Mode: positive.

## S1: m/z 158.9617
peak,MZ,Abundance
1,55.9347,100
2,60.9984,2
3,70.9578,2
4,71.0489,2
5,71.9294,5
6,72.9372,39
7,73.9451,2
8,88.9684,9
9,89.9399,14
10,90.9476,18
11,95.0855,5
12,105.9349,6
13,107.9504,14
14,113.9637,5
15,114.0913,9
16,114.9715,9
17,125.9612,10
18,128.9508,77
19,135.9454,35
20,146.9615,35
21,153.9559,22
Reads as inorganic or metal-containing ion. RT 3.5 min.

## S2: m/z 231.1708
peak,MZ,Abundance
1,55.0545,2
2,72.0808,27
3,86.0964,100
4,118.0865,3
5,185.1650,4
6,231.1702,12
Assigned ions: 185.1650 C10H21N2O+, 86.0964 C5H12N+, 72.0808 C4H10N+. [M+H]+ of C11H22N2O3; a weak lead is H-Ile-Val-OH, CCC(C)C(N)C(=O)NC(C(=O)O)C(C)C or something close to it. Class: Carboxylic acids and derivatives. RT 3.4 min.
Chance of each structure for C11H22N2O3 [M+H]+: 52% H-Ile-Val-OH, CCC(C)C(N)C(=O)NC(C(=O)O)C(C)C | 6% Leucylvaline, CC(C)CC(N)C(=O)NC(C(=O)O)C(C)C | 42% not listed

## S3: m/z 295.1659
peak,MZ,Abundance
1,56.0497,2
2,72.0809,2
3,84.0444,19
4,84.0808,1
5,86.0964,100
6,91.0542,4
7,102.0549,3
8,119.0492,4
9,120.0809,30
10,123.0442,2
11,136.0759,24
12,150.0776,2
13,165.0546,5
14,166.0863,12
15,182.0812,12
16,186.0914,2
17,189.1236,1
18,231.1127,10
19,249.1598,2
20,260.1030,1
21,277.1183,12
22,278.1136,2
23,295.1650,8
Fragment formulas: 136.0759 C8H10NO+, 120.0809 C8H10N+, 86.0964 C5H12N+. [M+H]+ of C15H22N2O4; a weak lead is H-Leu-Tyr-OH, CC(C)CC(N)C(=O)NC(Cc1ccc(O)cc1)C(=O)O or something close to it. Class: Carboxylic acids and derivatives. RT 3.4 min.
Chance of each structure for C15H22N2O4 [M+H]+: 55% H-Leu-Tyr-OH, CC(C)CC(N)C(=O)NC(Cc1ccc(O)cc1)C(=O)O | 11% Ile-Tyr, CCC(C)C(N)C(=O)NC(Cc1ccc(O)cc1)C(=O)O | 34% not listed

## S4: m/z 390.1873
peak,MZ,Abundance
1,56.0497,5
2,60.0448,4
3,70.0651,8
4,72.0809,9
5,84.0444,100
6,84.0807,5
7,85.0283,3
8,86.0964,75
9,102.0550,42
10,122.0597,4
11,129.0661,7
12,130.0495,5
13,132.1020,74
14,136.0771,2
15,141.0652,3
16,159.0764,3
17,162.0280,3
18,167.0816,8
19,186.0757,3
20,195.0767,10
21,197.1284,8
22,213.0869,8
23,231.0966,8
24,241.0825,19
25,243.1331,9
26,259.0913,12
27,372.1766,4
[M+H]+ of C16H27N3O8; a weak lead is Glu-Glu-Leu, CC(C)CC(NC(=O)C(CCC(=O)O)NC(=O)C(N)CCC(=O)O)C(=O)O or something close to it. Class: Polypeptides. RT 3.4 min.
Chance of each structure for C16H27N3O8 [M+H]+: 34% Glu-Glu-Leu, CC(C)CC(NC(=O)C(CCC(=O)O)NC(=O)C(N)CCC(=O)O)C(=O)O | 10% Glu-Glu-Ile, CCC(C)C(NC(=O)C(CCC(=O)O)NC(=O)C(N)CCC(=O)O)C(=O)O | 56% not listed

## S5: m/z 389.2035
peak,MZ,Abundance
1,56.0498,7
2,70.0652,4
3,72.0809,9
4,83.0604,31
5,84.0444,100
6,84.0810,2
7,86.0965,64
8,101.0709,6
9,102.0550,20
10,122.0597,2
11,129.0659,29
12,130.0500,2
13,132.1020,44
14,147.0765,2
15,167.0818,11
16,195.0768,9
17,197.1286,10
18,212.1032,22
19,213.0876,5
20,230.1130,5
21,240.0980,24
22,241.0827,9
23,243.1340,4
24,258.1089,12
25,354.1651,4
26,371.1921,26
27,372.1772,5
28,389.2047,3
Fragments: 132.1020 C6H14NO2+, 86.0965 C5H12N+, 84.0444 C4H6NO+. [M+H]+ of C16H28N4O7; a weak lead is Gln-Glu-Leu, CC(C)CC(NC(=O)C(CCC(=O)O)NC(=O)C(N)CCC(N)=O)C(=O)O or something close to it. Class: Carboxylic acids and derivatives. RT 3.3 min.
Chance of each structure for C16H28N4O7 [M+H]+: 34% Gln-Glu-Leu, CC(C)CC(NC(=O)C(CCC(=O)O)NC(=O)C(N)CCC(N)=O)C(=O)O | 9% Gln-Glu-Ile, CCC(C)C(NC(=O)C(CCC(=O)O)NC(=O)C(N)CCC(N)=O)C(=O)O | 8% Glu-Gln-Leu, CC(C)CC(NC(=O)C(CCC(N)=O)NC(=O)C(N)CCC(=O)O)C(=O)O | 49% not listed

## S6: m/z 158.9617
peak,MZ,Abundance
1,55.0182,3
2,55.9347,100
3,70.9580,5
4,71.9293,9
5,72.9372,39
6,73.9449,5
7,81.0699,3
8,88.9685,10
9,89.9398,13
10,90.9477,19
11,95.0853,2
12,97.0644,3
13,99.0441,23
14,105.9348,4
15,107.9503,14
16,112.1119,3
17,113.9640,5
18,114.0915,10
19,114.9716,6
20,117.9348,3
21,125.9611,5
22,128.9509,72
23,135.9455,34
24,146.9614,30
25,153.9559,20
Reads as inorganic or metal-containing ion. RT 3.3 min.

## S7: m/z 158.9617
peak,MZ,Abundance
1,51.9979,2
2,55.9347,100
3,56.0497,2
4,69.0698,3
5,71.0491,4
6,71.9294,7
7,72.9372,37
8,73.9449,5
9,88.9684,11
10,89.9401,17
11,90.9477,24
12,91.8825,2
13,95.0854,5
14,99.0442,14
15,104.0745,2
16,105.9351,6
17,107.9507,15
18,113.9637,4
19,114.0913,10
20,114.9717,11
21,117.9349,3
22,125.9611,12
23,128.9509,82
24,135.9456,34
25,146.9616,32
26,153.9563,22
Reads as inorganic or metal-containing ion. RT 3.4 min.

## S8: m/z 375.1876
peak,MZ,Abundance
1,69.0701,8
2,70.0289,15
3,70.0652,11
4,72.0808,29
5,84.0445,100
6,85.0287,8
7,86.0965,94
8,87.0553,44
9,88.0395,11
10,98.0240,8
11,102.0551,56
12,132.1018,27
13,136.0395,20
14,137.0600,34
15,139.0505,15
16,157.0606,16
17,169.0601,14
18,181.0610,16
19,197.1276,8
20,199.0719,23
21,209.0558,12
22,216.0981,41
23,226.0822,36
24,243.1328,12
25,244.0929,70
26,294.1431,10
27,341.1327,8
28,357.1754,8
Fragments: 244.0929 C9H14N3O5+, 86.0965 C5H12N+, 84.0445 C4H6NO+. [M+H]+ of C15H26N4O7; a weak lead is Asn-Glu-Ile, CCC(C)C(NC(=O)C(CCC(=O)O)NC(=O)C(N)CC(N)=O)C(=O)O or something close to it. Class: Polypeptides. RT 3.2 min.
Chance of each structure for C15H26N4O7 [M+H]+: 34% Asn-Glu-Ile, CCC(C)C(NC(=O)C(CCC(=O)O)NC(=O)C(N)CC(N)=O)C(=O)O | 3% Asn-Glu-Leu, CC(C)CC(NC(=O)C(CCC(=O)O)NC(=O)C(N)CC(N)=O)C(=O)O | 63% not listed

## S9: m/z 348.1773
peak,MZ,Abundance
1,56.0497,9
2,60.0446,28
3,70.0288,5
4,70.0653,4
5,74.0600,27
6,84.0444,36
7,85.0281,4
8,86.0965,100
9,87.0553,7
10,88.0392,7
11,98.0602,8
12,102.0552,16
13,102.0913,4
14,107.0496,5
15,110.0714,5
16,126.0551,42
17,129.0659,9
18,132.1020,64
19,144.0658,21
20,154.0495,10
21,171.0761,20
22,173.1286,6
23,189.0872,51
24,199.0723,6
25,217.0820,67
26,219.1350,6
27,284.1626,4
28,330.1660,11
Main product ions: 217.0820 C8H13N2O5+, 189.0872 C7H13N2O4+, 132.1020 C6H14NO2+, 86.0965 C5H12N+. [M+H]+ of C14H25N3O7; a weak lead is Ser-Glu-Ile, CCC(C)C(NC(=O)C(CCC(=O)O)NC(=O)C(N)CO)C(=O)O or something close to it. RT 3.3 min.
Chance of each structure for C14H25N3O7 [M+H]+: 12% Ser-Glu-Ile, CCC(C)C(NC(=O)C(CCC(=O)O)NC(=O)C(N)CO)C(=O)O | 12% Ser-Glu-Leu, CC(C)CC(NC(=O)C(CCC(=O)O)NC(=O)C(N)CO)C(=O)O | 76% not listed

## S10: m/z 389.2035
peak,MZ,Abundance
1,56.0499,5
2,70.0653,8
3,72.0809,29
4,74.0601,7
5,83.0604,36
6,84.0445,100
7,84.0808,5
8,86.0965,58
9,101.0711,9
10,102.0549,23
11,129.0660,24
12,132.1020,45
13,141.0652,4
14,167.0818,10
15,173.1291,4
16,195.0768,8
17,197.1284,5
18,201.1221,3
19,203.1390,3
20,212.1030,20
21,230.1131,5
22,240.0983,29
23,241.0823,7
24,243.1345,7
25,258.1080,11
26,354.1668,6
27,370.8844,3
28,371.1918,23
[M+H]+ of C16H28N4O7; a weak lead is Gln-Glu-Leu, CC(C)CC(NC(=O)C(CCC(=O)O)NC(=O)C(N)CCC(N)=O)C(=O)O or something close to it. Class: Carboxylic acids and derivatives. RT 3.3 min.
Chance of each structure for C16H28N4O7 [M+H]+: 34% Gln-Glu-Leu, CC(C)CC(NC(=O)C(CCC(=O)O)NC(=O)C(N)CCC(N)=O)C(=O)O | 9% Gln-Glu-Ile, CCC(C)C(NC(=O)C(CCC(=O)O)NC(=O)C(N)CCC(N)=O)C(=O)O | 8% Glu-Gln-Leu, CC(C)CC(NC(=O)C(CCC(N)=O)NC(=O)C(N)CCC(=O)O)C(=O)O | 49% not listed

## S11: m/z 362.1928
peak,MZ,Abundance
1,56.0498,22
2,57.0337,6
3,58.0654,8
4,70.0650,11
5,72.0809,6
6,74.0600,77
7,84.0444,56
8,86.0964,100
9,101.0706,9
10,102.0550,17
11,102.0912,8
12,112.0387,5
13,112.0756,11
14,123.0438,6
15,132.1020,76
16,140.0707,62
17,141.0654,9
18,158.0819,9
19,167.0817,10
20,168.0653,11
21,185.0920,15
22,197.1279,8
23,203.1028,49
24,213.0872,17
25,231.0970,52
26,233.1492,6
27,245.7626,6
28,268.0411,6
[M+H]+ of C15H27N3O7; a weak lead is Thr-Glu-Ile, CCC(C)C(NC(=O)C(CCC(=O)O)NC(=O)C(N)C(C)O)C(=O)O or something close to it. Class: Polypeptides. RT 3.4 min.
Chance of each structure for C15H27N3O7 [M+H]+: 25% Thr-Glu-Leu, CC(C)CC(NC(=O)C(CCC(=O)O)NC(=O)C(N)C(C)O)C(=O)O | 9% Thr-Glu-Ile, CCC(C)C(NC(=O)C(CCC(=O)O)NC(=O)C(N)C(C)O)C(=O)O | 66% not listed

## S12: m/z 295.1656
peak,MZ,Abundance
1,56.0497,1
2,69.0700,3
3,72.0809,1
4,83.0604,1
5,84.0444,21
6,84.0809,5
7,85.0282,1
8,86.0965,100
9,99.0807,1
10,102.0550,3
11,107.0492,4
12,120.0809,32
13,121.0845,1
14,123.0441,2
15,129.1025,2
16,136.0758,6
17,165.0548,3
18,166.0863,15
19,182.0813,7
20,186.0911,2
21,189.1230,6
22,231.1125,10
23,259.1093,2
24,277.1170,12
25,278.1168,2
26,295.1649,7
Peaks explained: 166.0863 C9H12NO2+, 120.0809 C8H10N+, 86.0965 C5H12N+, 84.0444 C4H6NO+. [M+H]+ of C15H22N2O4; a weak lead is H-Leu-Tyr-OH, CC(C)CC(N)C(=O)NC(Cc1ccc(O)cc1)C(=O)O or something close to it. Class: Carboxylic acids and derivatives. RT 3.3 min.
Chance of each structure for C15H22N2O4 [M+H]+: 55% H-Leu-Tyr-OH, CC(C)CC(N)C(=O)NC(Cc1ccc(O)cc1)C(=O)O | 11% Ile-Tyr, CCC(C)C(N)C(=O)NC(Cc1ccc(O)cc1)C(=O)O | 34% not listed

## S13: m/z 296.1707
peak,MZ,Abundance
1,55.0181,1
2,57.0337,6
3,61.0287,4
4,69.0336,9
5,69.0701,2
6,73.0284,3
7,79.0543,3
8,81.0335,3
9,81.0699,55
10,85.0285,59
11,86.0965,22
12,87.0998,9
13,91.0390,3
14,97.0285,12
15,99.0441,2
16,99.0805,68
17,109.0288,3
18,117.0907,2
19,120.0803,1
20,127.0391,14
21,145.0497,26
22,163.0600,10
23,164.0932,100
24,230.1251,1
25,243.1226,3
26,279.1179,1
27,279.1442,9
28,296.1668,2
Fragment formulas: 145.0497 C6H9O4+, 99.0805 C6H11O+, 85.0285 C4H5O2+, 81.0699 C6H9+. The ion is C12H26NO7+. Class: Organooxygen compounds. RT 3.2 min.

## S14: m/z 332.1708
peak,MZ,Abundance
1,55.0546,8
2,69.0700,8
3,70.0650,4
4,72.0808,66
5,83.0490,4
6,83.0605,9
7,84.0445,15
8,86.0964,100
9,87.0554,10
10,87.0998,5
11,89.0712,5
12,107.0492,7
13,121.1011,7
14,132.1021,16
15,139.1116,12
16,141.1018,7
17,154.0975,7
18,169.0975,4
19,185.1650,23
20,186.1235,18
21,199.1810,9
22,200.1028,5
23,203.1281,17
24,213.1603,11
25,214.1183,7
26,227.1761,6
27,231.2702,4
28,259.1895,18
Best ion formula, uncertain: C15H26NO7+. This ion alone may not settle the call. RT 3.2 min.

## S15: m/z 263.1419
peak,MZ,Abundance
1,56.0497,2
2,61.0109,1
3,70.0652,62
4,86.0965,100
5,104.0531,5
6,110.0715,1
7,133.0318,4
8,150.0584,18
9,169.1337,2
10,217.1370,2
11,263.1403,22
Main product ions: 150.0584 C5H12NO2S+, 104.0531 C4H10NS+, 86.0965 C5H12N+, 70.0652 C4H8N+. C11H23N2O3S+; most likely C11H22N2O3S as [M+H]+. No structure assigned. Class: Carboxylic acids and derivatives. RT 3.4 min.
Chance of each structure for C11H22N2O3S [M+H]+: 17% Leu-met, CSCCC(NC(=O)C(N)CC(C)C)C(=O)O | 7% H-Ile-Met-OH, CCC(C)C(N)C(=O)NC(CCSC)C(=O)O | 76% not listed

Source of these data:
Species: Mus musculus
Mass spectrometer: Q Exactive
Dataset: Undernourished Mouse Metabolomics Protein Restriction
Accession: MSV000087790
